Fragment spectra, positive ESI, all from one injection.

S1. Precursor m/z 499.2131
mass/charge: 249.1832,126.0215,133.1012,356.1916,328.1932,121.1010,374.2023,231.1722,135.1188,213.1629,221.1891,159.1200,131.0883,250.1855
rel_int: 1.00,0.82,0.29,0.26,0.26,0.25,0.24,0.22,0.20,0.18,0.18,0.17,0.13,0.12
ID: Fragments with one fitting formula: 133.1012 C10H13+, 121.1010 C9H13+. No formula scored well. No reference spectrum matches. It comes off at 3.8 min.

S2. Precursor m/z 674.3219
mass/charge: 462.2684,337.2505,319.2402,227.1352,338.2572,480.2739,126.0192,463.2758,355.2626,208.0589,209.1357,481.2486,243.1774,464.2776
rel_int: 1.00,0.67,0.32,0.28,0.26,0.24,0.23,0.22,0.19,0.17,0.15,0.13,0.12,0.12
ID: Tentative composition C32H52NO12S+. Likely class: Steroids and steroid derivatives. Estimated probability 0.61. It comes off at 4.0 min.
Annotated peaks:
- 337.2505 = C24H33O+
- 319.2402 = C24H31+
- 243.1774 = C14H27OS+
- 209.1357 = C13H21S+
- 208.0589 = C10H10NO4+
- 126.0192 = C5H4NO3+

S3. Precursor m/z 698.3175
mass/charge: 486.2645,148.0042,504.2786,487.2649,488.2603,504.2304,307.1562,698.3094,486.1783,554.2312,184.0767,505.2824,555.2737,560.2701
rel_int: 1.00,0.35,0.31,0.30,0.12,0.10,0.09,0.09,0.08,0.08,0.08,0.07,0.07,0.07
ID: Tentative composition C32H53NNaO12S+. This ion alone may not settle the call. Estimated probability 0.64. It comes off at 4.4 min.

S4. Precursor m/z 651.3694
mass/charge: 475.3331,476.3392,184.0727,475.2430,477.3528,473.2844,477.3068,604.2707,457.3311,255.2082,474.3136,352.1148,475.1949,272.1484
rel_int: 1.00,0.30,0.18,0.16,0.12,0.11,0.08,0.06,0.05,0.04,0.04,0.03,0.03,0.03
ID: The ion is C33H56NaO11+. This scan alone may not settle the call. Much of the strong signal is not assigned to this ion. It comes off at 4.7 min.

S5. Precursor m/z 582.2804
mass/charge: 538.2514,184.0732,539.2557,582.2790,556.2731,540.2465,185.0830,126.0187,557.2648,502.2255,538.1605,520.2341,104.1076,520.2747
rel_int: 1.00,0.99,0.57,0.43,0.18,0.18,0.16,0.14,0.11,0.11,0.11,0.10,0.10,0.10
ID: Fragments with one fitting formula: 126.0187 C5H4NO3+, 104.1076 C5H14NO+. No formula scored well. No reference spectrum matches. It comes off at 4.8 min.

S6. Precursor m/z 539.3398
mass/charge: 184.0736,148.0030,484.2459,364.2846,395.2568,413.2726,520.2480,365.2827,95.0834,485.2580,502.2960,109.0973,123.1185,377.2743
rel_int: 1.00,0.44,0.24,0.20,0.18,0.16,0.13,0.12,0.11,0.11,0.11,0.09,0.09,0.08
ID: No formula scored well. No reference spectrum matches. It comes off at 4.8 min.

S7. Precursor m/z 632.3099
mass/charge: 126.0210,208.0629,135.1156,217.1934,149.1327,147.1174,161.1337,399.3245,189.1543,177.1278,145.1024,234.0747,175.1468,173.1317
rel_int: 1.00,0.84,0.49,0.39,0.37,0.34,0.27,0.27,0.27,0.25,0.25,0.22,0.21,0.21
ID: Fragments with one fitting formula: 149.1327 C11H17+, 147.1174 C11H15+. No formula scored well. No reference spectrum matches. It comes off at 4.9 min.

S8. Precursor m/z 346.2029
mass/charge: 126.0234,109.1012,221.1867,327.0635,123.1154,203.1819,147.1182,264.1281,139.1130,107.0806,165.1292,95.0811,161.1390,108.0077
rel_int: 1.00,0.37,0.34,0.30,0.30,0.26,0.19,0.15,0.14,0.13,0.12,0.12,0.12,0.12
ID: C17H32NO4S+; most likely C17H31NO4S as [M+H]+. No structure assigned. It comes off at 5.1 min.

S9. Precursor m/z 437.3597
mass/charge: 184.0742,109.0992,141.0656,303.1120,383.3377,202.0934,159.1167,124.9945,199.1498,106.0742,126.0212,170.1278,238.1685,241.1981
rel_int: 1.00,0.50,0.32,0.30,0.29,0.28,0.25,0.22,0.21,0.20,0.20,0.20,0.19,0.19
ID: Fragments with one fitting formula: 159.1167 C12H15+. No formula scored well. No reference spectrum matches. It comes off at 5.4 min.

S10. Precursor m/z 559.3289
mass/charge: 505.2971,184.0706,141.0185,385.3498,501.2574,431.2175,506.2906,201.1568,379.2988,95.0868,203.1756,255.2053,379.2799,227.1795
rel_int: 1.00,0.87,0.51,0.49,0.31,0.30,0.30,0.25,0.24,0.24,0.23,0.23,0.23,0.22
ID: Precursor loses 3 H2O to 505.2971. Fragments with one fitting formula: 95.0868 C7H11+. No formula scored well. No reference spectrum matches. It comes off at 5.4 min.

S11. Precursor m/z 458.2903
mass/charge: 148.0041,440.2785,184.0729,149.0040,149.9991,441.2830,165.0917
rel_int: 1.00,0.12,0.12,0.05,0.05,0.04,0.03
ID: Precursor loses H2O to 440.2785. Candidate ion formulas, none certain: C24H44NO5S+ (87% of fragment height). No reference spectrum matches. It comes off at 5.6 min.

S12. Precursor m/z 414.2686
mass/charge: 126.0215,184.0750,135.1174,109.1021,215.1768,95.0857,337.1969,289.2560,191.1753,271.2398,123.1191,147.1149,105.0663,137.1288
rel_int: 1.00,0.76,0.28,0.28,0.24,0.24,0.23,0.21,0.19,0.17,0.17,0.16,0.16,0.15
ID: Fragments with one fitting formula: 135.1174 C10H15+, 109.1021 C8H13+, 95.0857 C7H11+. No formula scored well. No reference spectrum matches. It comes off at 6.3 min.

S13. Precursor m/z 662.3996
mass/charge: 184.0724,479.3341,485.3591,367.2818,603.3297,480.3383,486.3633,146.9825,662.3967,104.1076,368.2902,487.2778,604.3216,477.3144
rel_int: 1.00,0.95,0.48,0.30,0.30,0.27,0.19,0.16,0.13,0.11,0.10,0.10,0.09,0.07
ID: Tentative composition C33H61NO10P+. Likely class: Glycerophospholipids. Estimated probability 0.52. It comes off at 6.5 min.
Annotated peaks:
- 662.3967 = C33H61NO10P+ precursor
- 604.3216 = C29H51NO10P+ (loss of C4H10)
- 603.3297 = C30H52O10P+ (loss of C3H9N)
- 487.2778 = C25H44O7P+ (loss of C8H17NO3)
- 479.3341 = C28H47O6+ (loss of C5H14NO4P)
- 368.2902 = C18H43NO4P+
- 367.2818 = C22H39O4+
- 146.9825 = C4H4O4P+
- 104.1076 = C5H14NO+

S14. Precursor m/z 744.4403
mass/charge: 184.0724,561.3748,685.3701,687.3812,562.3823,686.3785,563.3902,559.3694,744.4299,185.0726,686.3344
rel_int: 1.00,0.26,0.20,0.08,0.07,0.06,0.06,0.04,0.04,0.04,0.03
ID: Precursor loses C3H9N to 685.3701. Candidate ion formulas, none certain: C38H67NO11P+ (88% of fragment height). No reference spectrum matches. It comes off at 6.7 min.

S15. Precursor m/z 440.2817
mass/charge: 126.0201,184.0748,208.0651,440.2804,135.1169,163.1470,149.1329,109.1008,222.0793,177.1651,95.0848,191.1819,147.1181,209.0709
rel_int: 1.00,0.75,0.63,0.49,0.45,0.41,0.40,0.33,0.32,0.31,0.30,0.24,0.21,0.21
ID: Fragments with one fitting formula: 149.1329 C11H17+, 135.1169 C10H15+. No formula scored well. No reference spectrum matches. It comes off at 6.8 min.

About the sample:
Source given for the study: animalia
Instrument: maXis
Preparation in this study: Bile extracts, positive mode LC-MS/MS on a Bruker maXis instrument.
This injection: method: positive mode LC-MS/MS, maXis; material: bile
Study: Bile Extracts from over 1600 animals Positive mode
Keywords: Bile Acids, Animals, Bile Salts
